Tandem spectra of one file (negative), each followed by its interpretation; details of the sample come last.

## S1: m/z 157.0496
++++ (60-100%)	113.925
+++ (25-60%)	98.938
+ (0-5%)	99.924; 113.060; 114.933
Likely inorganic or metal-containing ion. The spectrum may be mixed. tR 19.8 min. Collision energy 21.5.

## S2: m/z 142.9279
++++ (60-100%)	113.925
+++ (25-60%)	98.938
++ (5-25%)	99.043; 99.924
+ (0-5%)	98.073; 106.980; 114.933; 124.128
Likely inorganic or metal-containing ion. tR 19.8 min. Collision energy 21.5.

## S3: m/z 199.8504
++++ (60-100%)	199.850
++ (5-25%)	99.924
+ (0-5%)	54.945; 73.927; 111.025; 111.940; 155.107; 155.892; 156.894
Likely inorganic or metal-containing ion. tR 19.8 min. Collision energy 21.5.

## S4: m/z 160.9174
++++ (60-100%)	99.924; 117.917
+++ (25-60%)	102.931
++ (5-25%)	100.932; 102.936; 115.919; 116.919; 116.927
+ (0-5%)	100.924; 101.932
Likely inorganic or metal-containing ion. The spectrum may be mixed. tR 19.8 min. Collision energy 21.5.

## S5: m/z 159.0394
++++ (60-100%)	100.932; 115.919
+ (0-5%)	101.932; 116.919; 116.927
Likely inorganic or metal-containing ion. The spectrum may be mixed. tR 19.8 min. Collision energy 21.5.

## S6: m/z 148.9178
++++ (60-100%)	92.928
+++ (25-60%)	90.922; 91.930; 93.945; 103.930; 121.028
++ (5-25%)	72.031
Likely inorganic or metal-containing ion. tR 19.8 min. Collision energy 21.5.

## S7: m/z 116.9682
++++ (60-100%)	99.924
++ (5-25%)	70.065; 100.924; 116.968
Likely inorganic or metal-containing ion. The spectrum may be mixed. tR 19.8 min. Collision energy 21.5.

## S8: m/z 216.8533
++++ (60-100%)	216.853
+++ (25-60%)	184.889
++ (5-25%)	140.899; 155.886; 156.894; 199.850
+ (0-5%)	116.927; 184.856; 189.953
Likely inorganic or metal-containing ion. tR 19.8 min. Collision energy 21.5.

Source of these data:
Source: Solanum lycopersicum
Mass spectrometer: Thermo Q Exactive Plus Orbitrap
Strain: Moneymaker
Material: roots
Treatment: control (no waterlogging)
Extract: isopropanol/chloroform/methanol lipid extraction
Method: C30 reversed phase, negative mode
This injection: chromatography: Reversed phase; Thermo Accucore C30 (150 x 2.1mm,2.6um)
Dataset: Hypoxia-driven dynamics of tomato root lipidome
